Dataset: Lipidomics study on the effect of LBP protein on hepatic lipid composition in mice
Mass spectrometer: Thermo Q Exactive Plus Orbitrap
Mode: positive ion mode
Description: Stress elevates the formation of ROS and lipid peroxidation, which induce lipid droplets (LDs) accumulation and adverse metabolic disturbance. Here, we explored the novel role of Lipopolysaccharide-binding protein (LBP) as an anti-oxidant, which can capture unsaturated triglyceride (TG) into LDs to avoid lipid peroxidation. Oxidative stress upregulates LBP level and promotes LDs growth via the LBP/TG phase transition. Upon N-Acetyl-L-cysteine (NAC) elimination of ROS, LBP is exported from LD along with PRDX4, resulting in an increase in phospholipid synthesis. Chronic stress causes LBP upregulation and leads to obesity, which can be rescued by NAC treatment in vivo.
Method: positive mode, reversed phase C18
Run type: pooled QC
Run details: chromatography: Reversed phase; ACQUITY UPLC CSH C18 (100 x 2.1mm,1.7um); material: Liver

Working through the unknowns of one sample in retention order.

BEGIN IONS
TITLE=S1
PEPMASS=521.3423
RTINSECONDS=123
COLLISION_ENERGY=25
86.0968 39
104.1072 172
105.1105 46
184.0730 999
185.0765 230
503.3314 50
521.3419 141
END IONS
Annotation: Probably LPC 18:2, C26H50NO7P, as [M+H]+. What was isolated is the M+1 isotope of that ion.

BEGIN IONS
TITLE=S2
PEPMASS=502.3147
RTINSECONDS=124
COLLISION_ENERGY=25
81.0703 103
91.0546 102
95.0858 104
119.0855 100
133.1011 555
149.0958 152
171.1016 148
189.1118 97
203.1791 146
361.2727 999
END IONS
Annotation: Fragments: 361.2727 C23H37O3+, 203.1791 C15H23+, 171.1016 C9H15O3+, 149.0958 C10H13O+, 133.1011 C10H13+, 95.0858 C7H11+. Likely CCCc1ccc(C2OC(C(O)CO)C3OC(c4ccc(CCC)cc4)OC(CCC)C3O2)cc1 (C29H40O6, [M+NH4]+). The spectrum may be mixed.
Candidates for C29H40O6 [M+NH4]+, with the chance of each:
  CCCc1ccc(C2OC(C(O)CO)C3OC(c4ccc(CCC)cc4)OC(CCC)C3O2)cc1: 0.83
  something else: 0.17

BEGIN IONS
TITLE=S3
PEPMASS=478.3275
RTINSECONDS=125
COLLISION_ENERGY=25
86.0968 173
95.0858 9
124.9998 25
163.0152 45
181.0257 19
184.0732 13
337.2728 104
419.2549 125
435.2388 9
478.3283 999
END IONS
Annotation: Mass differences fit C3H9N to 419.2549. Fragment formulas: 419.2549 C21H40O6P+, 337.2728 C21H37O3+, 163.0152 C5H8O4P+, 86.0968 C5H12N+. Ion formula C24H49NO6P+; adduct and structure open. The spectrum may be mixed.

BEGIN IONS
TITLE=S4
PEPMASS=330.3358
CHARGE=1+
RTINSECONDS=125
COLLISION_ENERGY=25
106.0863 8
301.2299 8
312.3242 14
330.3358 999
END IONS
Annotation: Ion formula probably C20H44NO2+.

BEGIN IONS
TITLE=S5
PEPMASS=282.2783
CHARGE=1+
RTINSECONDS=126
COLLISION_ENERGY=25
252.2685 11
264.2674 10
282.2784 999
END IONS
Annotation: Mass differences fit CH2O to 252.2685. Ion formula C18H36NO+; adduct and structure open. This scan alone may not settle the call.

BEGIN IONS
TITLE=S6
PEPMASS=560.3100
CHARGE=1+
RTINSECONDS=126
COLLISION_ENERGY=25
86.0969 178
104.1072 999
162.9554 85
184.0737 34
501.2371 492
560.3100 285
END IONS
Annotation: Mass differences fit C3H9N to 501.2371. Main product ions: 501.2371 C23H43KO7P+, 104.1072 C5H14NO+, 86.0969 C5H12N+. C26H52KNO7P+; most likely C26H52NO7P as [M+K]+. No structure assigned.

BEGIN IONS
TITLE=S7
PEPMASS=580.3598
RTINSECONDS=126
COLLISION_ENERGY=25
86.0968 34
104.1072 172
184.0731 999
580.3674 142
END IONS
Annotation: Fragment formulas: 184.0731 C5H15NO4P+, 104.1072 C5H14NO+. C28H55NO9P+; most likely C28H54NO9P as [M+H]+. No structure assigned. Likely class: Glycerophospholipids.

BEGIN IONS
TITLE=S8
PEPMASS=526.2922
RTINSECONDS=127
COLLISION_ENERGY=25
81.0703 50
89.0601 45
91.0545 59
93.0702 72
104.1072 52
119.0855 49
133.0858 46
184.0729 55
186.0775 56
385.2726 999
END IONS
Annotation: Main product ions: 184.0729 C5H15NO4P+, 104.1072 C5H14NO+, 93.0702 C7H9+, 91.0545 C7H7+. Ion formula C27H45NO7P+; adduct and structure open.

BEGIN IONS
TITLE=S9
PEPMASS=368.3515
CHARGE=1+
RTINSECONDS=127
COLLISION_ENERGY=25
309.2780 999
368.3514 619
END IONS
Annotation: Ion formula C23H46NO2+; adduct and structure open. This scan alone may not settle the call.

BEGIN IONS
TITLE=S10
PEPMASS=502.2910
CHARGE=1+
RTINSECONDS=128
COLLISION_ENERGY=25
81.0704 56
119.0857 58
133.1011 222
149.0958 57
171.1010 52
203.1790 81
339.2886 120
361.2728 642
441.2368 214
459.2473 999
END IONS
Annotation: Mass differences fit C2H8NO4P to 361.2728. Fragments: 459.2473 C21H41NaO7P+, 441.2368 C21H39NaO6P+, 361.2728 C21H38NaO3+, 133.1011 C10H13+. Ion formula probably C23H46NNaO7P+.

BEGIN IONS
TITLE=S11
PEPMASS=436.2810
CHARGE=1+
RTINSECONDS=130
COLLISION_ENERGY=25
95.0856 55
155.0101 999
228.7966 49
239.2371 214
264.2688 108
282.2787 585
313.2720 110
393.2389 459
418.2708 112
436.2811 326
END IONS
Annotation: Mass differences fit H2O to 418.2708. Assigned ions: 282.2787 C18H36NO+, 239.2371 C16H31O+, 155.0101 C3H8O5P+. A weak lead: LPE O-16:2, C21H42NO6P, [M+H]+.

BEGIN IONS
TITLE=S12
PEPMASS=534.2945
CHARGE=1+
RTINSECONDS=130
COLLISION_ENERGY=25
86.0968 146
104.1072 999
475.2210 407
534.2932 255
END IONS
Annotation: Assigned ions: 475.2210 C21H41KO7P+, 104.1072 C5H14NO+, 86.0968 C5H12N+. Probably LPC 16:0, C24H50NO7P, as [M+K]+.

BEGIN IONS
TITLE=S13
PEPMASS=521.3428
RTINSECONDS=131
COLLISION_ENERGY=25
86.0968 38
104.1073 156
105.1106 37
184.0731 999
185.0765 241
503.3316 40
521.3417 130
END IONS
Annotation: A weak lead: LPC 18:2, C26H50NO7P, [M+H]+. What was isolated is the M+1 isotope of that ion.

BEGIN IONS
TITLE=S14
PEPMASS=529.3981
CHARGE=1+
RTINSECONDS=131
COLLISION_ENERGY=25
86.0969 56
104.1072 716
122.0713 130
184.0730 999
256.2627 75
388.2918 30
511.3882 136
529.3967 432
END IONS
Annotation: Mass differences fit H2O to 511.3882. Low-mass fragments fit 122.0713 C6H8N3+, 104.1072 C5H14NO+, 86.0969 C5H12N+. Often a marker: 104.1072 (choline); isomers are possible.

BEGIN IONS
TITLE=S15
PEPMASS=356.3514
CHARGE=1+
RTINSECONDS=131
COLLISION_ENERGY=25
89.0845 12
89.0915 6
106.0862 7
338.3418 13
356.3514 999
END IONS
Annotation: Mass differences fit H2O to 338.3418. Ion formula probably C22H46NO2+.
Candidates, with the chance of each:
  n-oleyldiethanolamine, CCCCCCCCC=CCCCCCCCCN(CCO)CCO as [M+H]+: 0.14
  16-cyclohexylhexadecanoic acid, O=C(O)CCCCCCCCCCCCCCCC1CCCCC1 as [M+NH4]+: 0.05
  something else: 0.81

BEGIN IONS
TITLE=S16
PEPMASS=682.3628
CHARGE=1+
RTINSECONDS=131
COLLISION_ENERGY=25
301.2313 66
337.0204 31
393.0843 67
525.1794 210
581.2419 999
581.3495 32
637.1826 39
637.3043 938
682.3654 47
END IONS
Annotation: Ranked ion formulas (unconfirmed): C42H50F2N3OS+ 0.29.

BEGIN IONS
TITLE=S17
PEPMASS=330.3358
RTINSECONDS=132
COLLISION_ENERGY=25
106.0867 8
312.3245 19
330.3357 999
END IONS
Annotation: Ion formula C20H44NO2+; adduct and structure open. This scan alone may not settle the call.

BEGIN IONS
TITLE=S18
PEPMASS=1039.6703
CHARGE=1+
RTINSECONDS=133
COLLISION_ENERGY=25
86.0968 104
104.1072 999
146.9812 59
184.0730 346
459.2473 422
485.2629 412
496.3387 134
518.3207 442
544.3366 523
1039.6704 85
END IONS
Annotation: Probably LPC 18:2, C26H50NO7P, as [2M+H]+. Another ion of the same compound would help confirm this.

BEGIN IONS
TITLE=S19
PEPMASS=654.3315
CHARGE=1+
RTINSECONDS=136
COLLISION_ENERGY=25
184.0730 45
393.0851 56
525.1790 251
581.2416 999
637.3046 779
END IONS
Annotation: Fragments: 637.3046 C33H51O8P2+, 581.2416 C29H43O8P2+. Ion formula probably C33H54NO8P2+.
Candidates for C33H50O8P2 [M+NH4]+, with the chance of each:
  CC(C)(C)c1ccc(OP2(=O)OCC3(CO2)COP(=O)(Oc2ccc(C(C)(C)C)cc2C(C)(C)C)OC3)c(C(C)(C)C)c1: 0.33
  something else: 0.67

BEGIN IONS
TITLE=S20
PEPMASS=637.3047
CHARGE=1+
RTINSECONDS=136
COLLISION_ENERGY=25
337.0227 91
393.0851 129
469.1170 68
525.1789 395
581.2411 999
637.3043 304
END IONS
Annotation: Ion formula probably C33H51O8P2+. Another ion of the same compound would help confirm this.

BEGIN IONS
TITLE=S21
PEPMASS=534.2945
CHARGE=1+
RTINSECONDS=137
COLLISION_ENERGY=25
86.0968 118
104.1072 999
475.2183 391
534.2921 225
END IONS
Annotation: Fragments: 104.1072 C5H14NO+, 86.0968 C5H12N+. Probably LPC 16:0, C24H50NO7P, as [M+K]+.

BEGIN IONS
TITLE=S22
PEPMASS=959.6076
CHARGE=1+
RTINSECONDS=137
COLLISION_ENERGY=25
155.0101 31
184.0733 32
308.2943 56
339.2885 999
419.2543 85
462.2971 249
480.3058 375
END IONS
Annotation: Assigned ions: 462.2971 C23H45NO6P+, 339.2885 C21H39O3+. Ion formula probably C46H93N2O14P2+. Likely class: Glycerophospholipids.

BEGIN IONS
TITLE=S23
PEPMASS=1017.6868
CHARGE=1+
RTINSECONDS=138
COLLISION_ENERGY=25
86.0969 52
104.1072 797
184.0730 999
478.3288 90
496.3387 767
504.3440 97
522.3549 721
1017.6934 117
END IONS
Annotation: Low-mass fragments fit 104.1072 C5H14NO+, 86.0969 C5H12N+. Often a marker: 104.1072 (choline); isomers are possible.

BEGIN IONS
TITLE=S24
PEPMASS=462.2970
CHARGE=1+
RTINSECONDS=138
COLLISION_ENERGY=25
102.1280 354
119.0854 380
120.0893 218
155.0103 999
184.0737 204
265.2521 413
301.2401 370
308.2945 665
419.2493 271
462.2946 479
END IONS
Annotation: Probably LPE O-18:3, C23H44NO6P, as [M+H]+. This scan alone may not settle the call.

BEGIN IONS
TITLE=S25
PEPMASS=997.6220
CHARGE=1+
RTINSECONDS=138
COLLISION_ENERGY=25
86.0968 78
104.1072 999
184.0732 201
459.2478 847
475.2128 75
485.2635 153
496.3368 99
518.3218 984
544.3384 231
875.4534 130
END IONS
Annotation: Low-mass fragments fit 104.1072 C5H14NO+, 86.0968 C5H12N+. Often a marker: 104.1072 (choline); isomers are possible.

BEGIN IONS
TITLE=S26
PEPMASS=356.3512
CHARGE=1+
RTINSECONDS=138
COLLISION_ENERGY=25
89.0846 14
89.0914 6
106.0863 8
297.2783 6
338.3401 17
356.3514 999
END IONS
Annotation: Mass differences fit C3H9N to 297.2783. Ion formula C22H46NO2+; adduct and structure open. This scan alone may not settle the call.

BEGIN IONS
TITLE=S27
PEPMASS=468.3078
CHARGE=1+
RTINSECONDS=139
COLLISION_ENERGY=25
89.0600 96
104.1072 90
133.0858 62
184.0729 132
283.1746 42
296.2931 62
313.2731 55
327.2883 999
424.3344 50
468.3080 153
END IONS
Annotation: Assigned ions: 184.0729 C5H15NO4P+, 104.1072 C5H14NO+, 89.0600 C4H9O2+. Ion formula C22H47NO7P+; adduct and structure open.

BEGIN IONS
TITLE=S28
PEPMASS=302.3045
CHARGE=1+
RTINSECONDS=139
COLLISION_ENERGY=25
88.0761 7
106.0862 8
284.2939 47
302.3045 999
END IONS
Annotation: Mass differences fit H2O to 284.2939. Ion formula C18H40NO2+; adduct and structure open. This scan alone may not settle the call.

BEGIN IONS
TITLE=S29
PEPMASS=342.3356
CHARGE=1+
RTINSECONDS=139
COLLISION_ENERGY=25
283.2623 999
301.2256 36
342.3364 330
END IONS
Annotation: Mass differences fit C3H9N to 283.2623. Ion formula C21H44NO2+; adduct and structure open.

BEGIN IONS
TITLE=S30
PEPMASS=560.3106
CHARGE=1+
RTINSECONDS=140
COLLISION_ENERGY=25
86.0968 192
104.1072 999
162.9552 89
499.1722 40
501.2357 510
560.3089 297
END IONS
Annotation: Peaks explained: 162.9552 C2H5KO4P+, 104.1072 C5H14NO+, 86.0968 C5H12N+. C26H52KNO7P+; most likely C26H52NO7P as [M+K]+. No structure assigned. Likely class: Glycerophospholipids.

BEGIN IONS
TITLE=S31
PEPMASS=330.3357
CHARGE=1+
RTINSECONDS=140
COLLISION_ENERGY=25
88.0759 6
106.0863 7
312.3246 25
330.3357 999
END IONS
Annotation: Ion formula C20H44NO2+; adduct and structure open. This scan alone may not settle the call.

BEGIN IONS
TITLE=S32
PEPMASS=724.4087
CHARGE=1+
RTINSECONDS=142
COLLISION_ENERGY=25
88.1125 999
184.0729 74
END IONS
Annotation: Low-mass fragments fit 88.1125 C5H14N+. Ranked ion formulas (unconfirmed): C34H62NO15+ 0.47; C47H54N3O4+ 0.08.

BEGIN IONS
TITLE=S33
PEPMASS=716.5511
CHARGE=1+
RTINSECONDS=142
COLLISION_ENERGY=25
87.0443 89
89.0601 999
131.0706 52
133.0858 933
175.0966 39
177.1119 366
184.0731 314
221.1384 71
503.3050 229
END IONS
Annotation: Low-mass fragments fit 131.0706 C6H11O3+, 89.0601 C4H9O2+, 87.0443 C4H7O2+. Often a marker: 89.0601 (polyethylene glycol unit); isomers are possible.

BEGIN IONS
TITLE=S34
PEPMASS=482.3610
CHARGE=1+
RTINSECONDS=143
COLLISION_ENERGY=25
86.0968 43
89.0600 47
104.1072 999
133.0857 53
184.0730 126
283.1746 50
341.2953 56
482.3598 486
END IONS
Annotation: Peaks explained: 184.0730 C5H15NO4P+, 104.1072 C5H14NO+, 86.0968 C5H12N+. A weak lead: LPC O-16:0, C24H52NO6P, [M+H]+.
